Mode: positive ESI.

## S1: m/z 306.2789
306.279	100	C20H36NO+ (precursor)
98.060	9	C5H8NO+
69.071	5	C5H9+
55.055	5	C4H7+
81.070	4	C6H9+
67.055	4	C5H7+
95.086	3	C7H11+
83.086	2	C6H11+
85.053	1
93.070	1	C7H9+
215.113	1
112.076	1	C6H10NO+
109.102	1	C8H13+
251.047	1
What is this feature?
Ion C20H36NO+, likely [M+H]+ of C20H35NO; structure open. Confidence 0.73. RT = 663 s CE 40.
Chance of each structure for C20H35NO [M+H]+: 2-[(8Z,11Z)-heptadeca-8,11-dienyl]-4,5-dihydro-1,3-oxazole, CCCCCC=CCC=CCCCCCCCC1=NCCO1, p=0.30; none of these, p=0.70

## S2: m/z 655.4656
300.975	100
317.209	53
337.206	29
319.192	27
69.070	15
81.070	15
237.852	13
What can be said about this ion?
Small ions: 81.070 C6H9+, 69.070 C5H9+. RT = 661 s CE 40.

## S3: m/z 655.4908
655.490	100	C39H68NaO6+ (precursor)
300.971	1
317.209	1	C18H30NaO3+
72.941	1
81.070	1	C6H9+
319.191	1	C19H27O4+
Identity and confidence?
Ion C39H68NaO6+, likely [M+Na]+ of C39H68O6; structure open. This scan alone may not settle the call. Confidence 0.72. RT = 664 s CE 40.

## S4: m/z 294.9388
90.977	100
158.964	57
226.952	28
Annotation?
Reads as inorganic or metal-containing ion. Confidence 0.80. RT = 663 s CE 40.

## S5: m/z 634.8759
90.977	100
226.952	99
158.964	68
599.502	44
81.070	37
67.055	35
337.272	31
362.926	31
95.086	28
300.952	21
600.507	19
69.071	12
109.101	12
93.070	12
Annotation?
Reads as inorganic or metal-containing ion. This scan alone may not settle the call. Confidence 0.78. The spectrum may be mixed. RT = 661 s CE 40.

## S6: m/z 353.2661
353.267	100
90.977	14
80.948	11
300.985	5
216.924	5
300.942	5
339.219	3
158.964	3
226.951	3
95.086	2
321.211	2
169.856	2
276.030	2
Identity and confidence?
Tentative composition C19H38NaO4+. This scan alone may not settle the call. RT = 661 s CE 40.

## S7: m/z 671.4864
671.485	100	C39H68NaO7+ (precursor)
335.219	7	C18H32NaO4+
300.966	6
335.168	3
95.086	2	C7H11+
81.070	2	C6H9+
67.055	2	C5H7+
391.246	2	C21H36NaO5+
55.055	1	C4H7+
69.070	1	C5H9+
107.086	1	C8H11+
337.274	1
57.034	1	C3H5O+
206.957	1
What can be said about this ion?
Tentative composition C39H68NaO7+. RT = 665 s CE 40.

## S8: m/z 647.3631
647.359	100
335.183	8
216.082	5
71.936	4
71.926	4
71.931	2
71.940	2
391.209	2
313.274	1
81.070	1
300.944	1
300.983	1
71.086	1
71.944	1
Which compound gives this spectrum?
Small ions: 81.070 C6H9+, 71.086 C5H11+. The spectrum may be mixed. RT = 661 s CE 40.

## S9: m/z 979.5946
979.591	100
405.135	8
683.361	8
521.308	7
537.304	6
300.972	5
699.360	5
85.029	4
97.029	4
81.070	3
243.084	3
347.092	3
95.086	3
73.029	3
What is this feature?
Small ions: 97.029 C5H5O2+, 95.086 C7H11+, 85.029 C4H5O2+, 81.070 C6H9+, 73.029 C3H5O2+. RT = 661 s CE 40.

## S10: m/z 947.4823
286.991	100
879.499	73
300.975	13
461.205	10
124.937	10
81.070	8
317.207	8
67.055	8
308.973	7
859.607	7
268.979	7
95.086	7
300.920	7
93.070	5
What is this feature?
Small ions: 95.086 C7H11+, 93.070 C7H9+, 81.070 C6H9+, 67.055 C5H7+. RT = 661 s CE 40.

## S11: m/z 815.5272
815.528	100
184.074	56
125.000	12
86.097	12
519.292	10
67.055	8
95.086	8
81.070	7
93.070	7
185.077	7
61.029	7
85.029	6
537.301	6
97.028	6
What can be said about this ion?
Small ions: 95.086 C7H11+, 93.070 C7H9+, 86.097 C5H12N+, 85.029 C4H5O2+, 81.070 C6H9+, 67.055 C5H7+, 61.029 C2H5O2+. RT = 662 s CE 40.

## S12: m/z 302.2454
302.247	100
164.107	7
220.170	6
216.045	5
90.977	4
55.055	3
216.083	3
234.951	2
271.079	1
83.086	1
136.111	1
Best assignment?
Composition C18H33NNaO+; not identified further. This ion alone may not settle the call. RT = 660 s CE 40.

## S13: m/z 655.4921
655.490	100	C39H68NaO6+ (precursor)
317.210	3	C18H30NaO3+
300.943	2
300.987	2
319.192	1	C19H27O4+
95.086	1	C7H11+
337.204	1
55.055	1	C4H7+
237.080	1
57.070	1	C4H9+
373.237	1
93.070	1	C7H9+
67.055	1	C5H7+
83.086	1	C6H11+
Annotation?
Ion C39H68NaO6+, likely [M+Na]+ of C39H68O6; structure open. This scan alone may not settle the call. Confidence 0.78. The spectrum may be mixed. RT = 662 s CE 40.

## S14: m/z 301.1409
301.141	100	C16H22NaO4+ (precursor)
245.079	2	C12H14NaO4+
93.070	1	C7H9+
81.070	1	C6H9+
95.086	1	C7H11+
107.086	1	C8H11+
121.101	1	C9H13+
133.101	1	C10H13+
91.055	1	C7H7+
105.070	1	C8H9+
119.085	1
189.016	1	C8H6NaO4+
220.169	1
161.133	1	C12H17+
What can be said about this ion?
Tentative composition C16H22NaO4+. Confidence 0.84. RT = 661 s CE 40.
Chance of each structure for C16H22O4 [M+Na]+: CC(C)=CCc1c(O)cc(O)c(C(=O)CC(C)C)c1O, p=0.25; none of these, p=0.75

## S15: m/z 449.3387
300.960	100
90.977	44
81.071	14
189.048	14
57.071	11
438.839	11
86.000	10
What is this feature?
Composition C29H46NaO2+; not identified further. This ion alone may not settle the call. The spectrum may be mixed. RT = 664 s CE 40.

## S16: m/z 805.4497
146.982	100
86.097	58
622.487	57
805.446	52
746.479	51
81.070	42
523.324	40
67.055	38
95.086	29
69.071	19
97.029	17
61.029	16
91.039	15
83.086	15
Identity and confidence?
Small ions: 97.029 C5H5O2+, 95.086 C7H11+, 91.039 C3H7O3+, 86.097 C5H12N+, 83.086 C6H11+, 81.070 C6H9+, 69.071 C5H9+, 67.055 C5H7+, 61.029 C2H5O2+. The spectrum may be mixed. RT = 666 s CE 40.

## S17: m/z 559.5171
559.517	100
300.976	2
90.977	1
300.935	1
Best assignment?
Reads as inorganic or metal-containing ion. Confidence 0.80. RT = 660 s CE 40.

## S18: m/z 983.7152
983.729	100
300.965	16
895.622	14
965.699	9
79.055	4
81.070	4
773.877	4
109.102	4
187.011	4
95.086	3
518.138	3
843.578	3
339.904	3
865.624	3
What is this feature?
Small ions: 109.102 C8H13+, 95.086 C7H11+, 81.070 C6H9+, 79.055 C6H7+. RT = 665 s CE 40.

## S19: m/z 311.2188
311.220	100	C16H32NaO4+ (precursor)
69.071	14	C5H9+
294.287	12
83.086	12	C6H11+
276.277	11
57.071	11	C4H9+
97.102	8	C7H13+
55.055	8	C4H7+
95.086	6	C7H11+
81.070	6	C6H9+
71.086	5	C5H11+
84.090	5
70.074	4
300.946	4
Identity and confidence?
Tentative composition C16H32NaO4+. Confidence 0.76. The spectrum may be mixed. RT = 660 s CE 40.

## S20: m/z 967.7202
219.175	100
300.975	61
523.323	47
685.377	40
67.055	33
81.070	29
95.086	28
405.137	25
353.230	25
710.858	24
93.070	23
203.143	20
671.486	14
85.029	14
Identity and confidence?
Small ions: 95.086 C7H11+, 93.070 C7H9+, 85.029 C4H5O2+, 81.070 C6H9+, 67.055 C5H7+. RT = 665 s CE 40.

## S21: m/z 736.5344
736.523	100
433.233	39	C20H35NO9+•
236.149	28	C10H22NO5+
74.097	9	C4H12N+
313.274	9	C19H37O3+
300.977	8
184.074	7
58.066	6	C3H8N+
474.381	5	C26H52NO6+
120.966	4
57.071	4	C4H9+
434.237	4
595.473	4
95.085	4	C7H11+
Best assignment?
Probably HexCer 34:2;O3, C40H75NO9, as [M+Na]+. This scan alone may not settle the call. Confidence 0.75. RT = 662 s CE 40.

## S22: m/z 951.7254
951.725	100	C57H100NaO9+ (precursor)
353.231	7	C18H34NaO5+
81.071	6	C6H9+
671.486	5	C39H68NaO7+
67.055	5	C5H7+
215.267	5
95.086	5	C7H11+
79.055	3	C6H7+
93.070	2	C7H9+
109.102	2	C8H13+
215.243	2
91.055	1	C7H7+
107.086	1	C8H11+
97.101	1	C7H13+
What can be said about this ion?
Tentative composition C57H100NaO9+. RT = 665 s CE 40.

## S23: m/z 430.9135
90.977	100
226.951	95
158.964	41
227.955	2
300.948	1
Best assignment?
Reads as inorganic or metal-containing ion. Confidence 0.80. RT = 661 s CE 40.

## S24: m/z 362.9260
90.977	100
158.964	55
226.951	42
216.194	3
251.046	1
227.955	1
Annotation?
Reads as inorganic or metal-containing ion. Confidence 0.80. RT = 663 s CE 40.

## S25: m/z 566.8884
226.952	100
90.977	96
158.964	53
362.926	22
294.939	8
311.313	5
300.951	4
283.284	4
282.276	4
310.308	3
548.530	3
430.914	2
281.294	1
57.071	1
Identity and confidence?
Reads as inorganic or metal-containing ion. Confidence 0.80. RT = 662 s CE 40.

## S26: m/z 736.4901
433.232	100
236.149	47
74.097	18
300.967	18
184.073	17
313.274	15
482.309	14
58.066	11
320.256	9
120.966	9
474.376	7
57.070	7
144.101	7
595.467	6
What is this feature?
Small ions: 74.097 C4H12N+, 58.066 C3H8N+, 57.070 C4H9+. The spectrum may be mixed. RT = 662 s CE 40.

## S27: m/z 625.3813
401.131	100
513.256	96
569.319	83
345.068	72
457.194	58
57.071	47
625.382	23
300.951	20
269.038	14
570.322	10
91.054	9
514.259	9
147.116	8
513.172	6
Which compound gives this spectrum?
Precursor loses C4H8 to 569.319. Small ions: 91.054 C7H7+, 57.071 C4H9+. RT = 661 s CE 40.

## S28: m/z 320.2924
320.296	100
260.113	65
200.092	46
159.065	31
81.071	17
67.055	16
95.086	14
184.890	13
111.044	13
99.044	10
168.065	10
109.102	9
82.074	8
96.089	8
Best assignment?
Small ions: 111.044 C6H7O2+, 109.102 C8H13+, 99.044 C5H7O2+, 95.086 C7H11+, 81.071 C6H9+, 67.055 C5H7+. RT = 660 s CE 40.

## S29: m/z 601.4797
81.070	100	C6H9+
67.055	99	C5H7+
95.086	74	C7H11+
79.055	33	C6H7+
93.070	29	C7H9+
82.074	29
69.071	29	C5H9+
55.055	27	C4H7+
109.101	27	C8H13+
68.058	25
96.089	22
91.055	19	C7H7+
107.086	16	C8H11+
121.102	14	C9H13+
Annotation?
Tentative composition C36H66NaO5+. The spectrum may be mixed. RT = 665 s CE 40.

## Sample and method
Organism: Triticum aestivum
Mass spectrometer: Thermo Q Exactive HF-X Orbitrap
Method: positive polarity, C18
Strain: Zhengmai 7698
Extract: 80% methanol
Material: grain
Run details: cultivar: ZM7698; chromatography: Reversed phase; Thermo Hypersil GOLD C18 (100 x 2.1mm, 1.9um)
Project: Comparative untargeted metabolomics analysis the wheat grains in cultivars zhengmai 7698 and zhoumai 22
